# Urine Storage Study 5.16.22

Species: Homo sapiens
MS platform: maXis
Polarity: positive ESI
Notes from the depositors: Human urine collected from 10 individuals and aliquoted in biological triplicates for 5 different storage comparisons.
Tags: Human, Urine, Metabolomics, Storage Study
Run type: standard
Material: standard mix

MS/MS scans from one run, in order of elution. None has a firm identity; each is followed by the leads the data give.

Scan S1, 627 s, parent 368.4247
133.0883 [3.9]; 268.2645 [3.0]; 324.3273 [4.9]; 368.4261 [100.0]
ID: Best ion formula, uncertain: C25H54N+.

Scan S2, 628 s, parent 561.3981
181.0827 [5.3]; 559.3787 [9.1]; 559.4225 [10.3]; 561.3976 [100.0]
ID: Best ion formula, uncertain: C28H58NaO9+.

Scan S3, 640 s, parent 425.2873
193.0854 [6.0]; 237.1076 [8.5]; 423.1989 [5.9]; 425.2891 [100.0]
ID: Best ion formula, uncertain: C22H42NaO6+.
Structure candidates for C22H42O6 [M+Na]+, most likely first: 0.27 Span 40, CCCCCCCCCCCCCCCC(=O)OCC(O)C1OCC(O)C1O | 0.73 none of these
Peaks: 425.2891 C22H42NaO6+ (precursor) | 237.1076 C11H18NaO4+ | 193.0854 C11H13O3+

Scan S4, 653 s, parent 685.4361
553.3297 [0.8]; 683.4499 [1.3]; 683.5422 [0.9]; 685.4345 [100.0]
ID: Best ion formula, uncertain: C42H63NaO4P+. This ion alone may not settle the call.

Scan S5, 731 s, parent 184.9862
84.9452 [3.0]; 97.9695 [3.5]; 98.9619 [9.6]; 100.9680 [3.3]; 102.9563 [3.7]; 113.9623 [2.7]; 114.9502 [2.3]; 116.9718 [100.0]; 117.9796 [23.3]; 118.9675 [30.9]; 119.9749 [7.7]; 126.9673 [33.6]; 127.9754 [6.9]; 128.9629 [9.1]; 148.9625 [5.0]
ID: Reads as inorganic or metal-containing ion.

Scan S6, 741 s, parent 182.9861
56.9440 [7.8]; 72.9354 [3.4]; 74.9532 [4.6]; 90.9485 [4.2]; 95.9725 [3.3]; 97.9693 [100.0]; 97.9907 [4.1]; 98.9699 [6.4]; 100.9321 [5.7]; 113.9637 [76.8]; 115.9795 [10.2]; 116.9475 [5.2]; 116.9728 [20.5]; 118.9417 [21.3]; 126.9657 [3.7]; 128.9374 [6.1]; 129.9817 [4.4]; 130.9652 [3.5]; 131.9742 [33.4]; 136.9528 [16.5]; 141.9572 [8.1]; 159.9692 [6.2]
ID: Reads as inorganic or metal-containing ion.

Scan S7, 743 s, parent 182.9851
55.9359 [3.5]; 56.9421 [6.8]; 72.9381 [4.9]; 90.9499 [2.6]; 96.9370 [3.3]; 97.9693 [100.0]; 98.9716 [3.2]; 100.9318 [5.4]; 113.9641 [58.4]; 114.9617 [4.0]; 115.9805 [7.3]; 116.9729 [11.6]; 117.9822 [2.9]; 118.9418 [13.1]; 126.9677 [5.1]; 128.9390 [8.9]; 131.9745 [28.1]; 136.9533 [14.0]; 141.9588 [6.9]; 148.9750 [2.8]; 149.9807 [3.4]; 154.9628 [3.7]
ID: Reads as inorganic or metal-containing ion.
